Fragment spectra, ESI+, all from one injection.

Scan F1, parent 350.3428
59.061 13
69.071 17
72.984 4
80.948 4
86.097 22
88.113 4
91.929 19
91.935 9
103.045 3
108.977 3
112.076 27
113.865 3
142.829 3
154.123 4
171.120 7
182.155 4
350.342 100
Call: C23H44NO+; most likely C23H43NO as [M+H]+. No structure assigned. Observed at 8.7 min.
Peak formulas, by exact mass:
  69.071: C5H9+
  86.097: C5H12N+
  88.113: C5H14N+
  112.076: C6H10NO+
  154.123: C9H16NO+
  182.155: C11H20NO+
  350.342: C23H44NO+ (precursor)

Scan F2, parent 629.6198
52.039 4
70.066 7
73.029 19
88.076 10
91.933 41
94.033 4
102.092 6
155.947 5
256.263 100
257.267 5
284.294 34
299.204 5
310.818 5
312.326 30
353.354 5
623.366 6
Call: Fragments with one fitting formula: 88.076 C4H10NO+, 73.029 C3H5O2+, 70.066 C4H8N+. No formula scored well. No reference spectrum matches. Observed at 9.0 min.

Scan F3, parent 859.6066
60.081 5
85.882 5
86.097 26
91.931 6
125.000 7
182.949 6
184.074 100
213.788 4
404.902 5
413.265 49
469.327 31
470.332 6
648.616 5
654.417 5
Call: Fragments with one fitting formula: 86.097 C5H12N+, 60.081 C3H10N+. No formula scored well. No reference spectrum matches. Observed at 9.2 min.

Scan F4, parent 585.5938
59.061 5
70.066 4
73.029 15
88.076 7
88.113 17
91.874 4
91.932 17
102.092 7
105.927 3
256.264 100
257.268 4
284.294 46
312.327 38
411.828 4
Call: Tentatively the lipid Cer 36:0;O2 (C36H73NO3, [M+NH4]+). Observed at 9.3 min.
Peak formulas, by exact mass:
  59.061: C2H7N2+
  73.029: C3H5O2+
  88.076: C4H10NO+
  88.113: C5H14N+
  102.092: C5H12NO+
  256.264: C16H34NO+
  284.294: C18H38NO+
  312.327: C20H42NO+

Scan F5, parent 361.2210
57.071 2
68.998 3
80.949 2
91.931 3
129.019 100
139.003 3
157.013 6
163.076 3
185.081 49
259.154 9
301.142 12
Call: [M+H]+ of C18H32O7; probably Tributyl citrate, CCCCOC(=O)CC(O)(CC(=O)OCCCC)C(=O)OCCCC or a near isomer. Class: Carboxylic acids and derivatives. Observed at 9.4 min.
Peak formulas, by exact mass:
  129.019: C5H5O4+
  157.013: C6H5O5+
  185.081: C9H13O4+
  259.154: C13H23O5+
Structure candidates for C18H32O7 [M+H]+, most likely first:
  0.45 Tributyl citrate, CCCCOC(=O)CC(O)(CC(=O)OCCCC)C(=O)OCCCC
  0.05 tris(2-methylpropyl) 2-hydroxypropane-1,2,3-tricarboxylate, CC(C)COC(=O)CC(O)(CC(=O)OCC(C)C)C(=O)OCC(C)C
  0.50 none of these

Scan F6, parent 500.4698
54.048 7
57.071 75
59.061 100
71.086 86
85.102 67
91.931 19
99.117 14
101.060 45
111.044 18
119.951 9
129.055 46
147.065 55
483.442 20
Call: C30H62NO4+; most likely C30H58O4 as [M+NH4]+. No structure assigned. Class: Fatty Acyls. Observed at 9.7 min.
Peak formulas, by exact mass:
  57.071: C4H9+
  71.086: C5H11+
  85.102: C6H13+
  99.117: C7H15+
  101.060: C5H9O2+
  111.044: C6H7O2+
  129.055: C6H9O3+
  147.065: C6H11O4+
  483.442: C30H59O4+ loss of NH3
Structure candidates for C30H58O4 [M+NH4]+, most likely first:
  0.13 bis(10-methylundecyl) hexanedioate, CC(C)CCCCCCCCCOC(=O)CCCCC(=O)OCCCCCCCCCC(C)C
  0.10 didodecyl hexanedioate, CCCCCCCCCCCCOC(=O)CCCCC(=O)OCCCCCCCCCCCC
  0.04 bis(2-butyloctyl) hexanedioate, CCCCCCC(CCCC)COC(=O)CCCCC(=O)OCC(CCCC)CCCCCC
  0.03 bis(2-ethyldecyl) hexanedioate, CCCCCCCCC(CC)COC(=O)CCCCC(=O)OCC(CC)CCCCCCCC
  0.70 none of these

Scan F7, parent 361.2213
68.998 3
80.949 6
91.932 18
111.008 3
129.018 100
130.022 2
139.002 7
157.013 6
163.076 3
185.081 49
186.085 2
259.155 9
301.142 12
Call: [M+H]+ of C18H32O7; probably Tributyl citrate, CCCCOC(=O)CC(O)(CC(=O)OCCCC)C(=O)OCCCC or a near isomer. Class: Carboxylic acids and derivatives. Observed at 9.9 min.
Peak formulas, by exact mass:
  129.018: C5H5O4+
  157.013: C6H5O5+
  185.081: C9H13O4+
  259.155: C13H23O5+
Structure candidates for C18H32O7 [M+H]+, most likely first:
  0.44 Tributyl citrate, CCCCOC(=O)CC(O)(CC(=O)OCCCC)C(=O)OCCCC
  0.05 tris(2-methylpropyl) 2-hydroxypropane-1,2,3-tricarboxylate, CC(C)COC(=O)CC(O)(CC(=O)OCC(C)C)C(=O)OCC(C)C
  0.51 none of these

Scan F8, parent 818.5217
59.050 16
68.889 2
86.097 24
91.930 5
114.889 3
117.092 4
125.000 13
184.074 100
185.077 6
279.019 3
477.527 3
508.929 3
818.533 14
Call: Fragments with one fitting formula: 86.097 C5H12N+, 59.050 C3H7O+. No formula scored well. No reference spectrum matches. Observed at 10.2 min.

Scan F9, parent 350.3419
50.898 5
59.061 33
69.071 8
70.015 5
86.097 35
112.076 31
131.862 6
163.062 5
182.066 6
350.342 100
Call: C23H44NO+; most likely C23H43NO as [M+H]+. No structure assigned. This scan alone may not settle the call. Observed at 11.1 min.
Peak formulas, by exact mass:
  69.071: C5H9+
  86.097: C5H12N+
  112.076: C6H10NO+
  350.342: C23H44NO+ (precursor)

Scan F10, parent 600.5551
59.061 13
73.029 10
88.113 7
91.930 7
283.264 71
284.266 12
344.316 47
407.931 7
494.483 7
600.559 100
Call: Tentative formulas, best first: C36H74NO5+ 0.56. If C36H74NO5+: peaks explained: 344.316 C20H42NO3+, 283.264 C18H35O2+, 73.029 C3H5O2+. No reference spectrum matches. Observed at 11.3 min.

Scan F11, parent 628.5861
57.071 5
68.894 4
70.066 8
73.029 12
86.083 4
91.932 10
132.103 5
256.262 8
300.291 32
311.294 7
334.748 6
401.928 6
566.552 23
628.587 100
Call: Tentative formulas, best first: C38H78NO5+ 0.85. If C38H78NO5+: fragments: 566.552 C36H72NO3+, 311.294 C20H39O2+, 300.291 C18H38NO2+, 256.262 C16H34NO+, 73.029 C3H5O2+, 57.071 C4H9+. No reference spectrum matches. Observed at 11.9 min.

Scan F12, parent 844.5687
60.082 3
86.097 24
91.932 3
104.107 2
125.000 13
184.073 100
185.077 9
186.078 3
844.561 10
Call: Best ion formula, uncertain: C43H84NNaO11P+. Another ion of the same compound would help confirm this. Observed at 12.1 min.
Peak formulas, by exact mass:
  86.097: C5H12N+
  844.561: C43H84NNaO11P+ (precursor)

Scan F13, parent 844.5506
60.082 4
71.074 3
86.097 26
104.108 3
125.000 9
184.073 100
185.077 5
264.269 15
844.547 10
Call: Best ion formula, uncertain: C46H80NNaO9P+. Another ion of the same compound would help confirm this. Observed at 12.2 min.
Peak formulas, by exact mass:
  60.082: C3H10N+
  86.097: C5H12N+
  844.547: C46H80NNaO9P+ (precursor)

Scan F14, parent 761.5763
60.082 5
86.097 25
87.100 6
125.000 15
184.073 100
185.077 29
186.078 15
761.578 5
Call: Fragments with one fitting formula: 86.097 C5H12N+, 60.082 C3H10N+. No formula scored well. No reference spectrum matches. Observed at 12.6 min.

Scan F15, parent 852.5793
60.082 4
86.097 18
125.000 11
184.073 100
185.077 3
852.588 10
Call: Best ion formula, uncertain: C47H83NO10P+. This scan alone may not settle the call. Observed at 12.6 min.
Peak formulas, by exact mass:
  86.097: C5H12N+
  125.000: C2H6O4P+
  184.073: C5H15NO4P+
  852.588: C47H83NO10P+ (precursor)

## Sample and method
Sample origin: Homo sapiens
Instrument: Q-Exactive
Preparation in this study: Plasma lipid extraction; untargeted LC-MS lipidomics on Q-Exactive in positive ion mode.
Material: plasma
Clinical group: early-stage lung cancer
Method: positive mode LC-MS, Q-Exactive
Project: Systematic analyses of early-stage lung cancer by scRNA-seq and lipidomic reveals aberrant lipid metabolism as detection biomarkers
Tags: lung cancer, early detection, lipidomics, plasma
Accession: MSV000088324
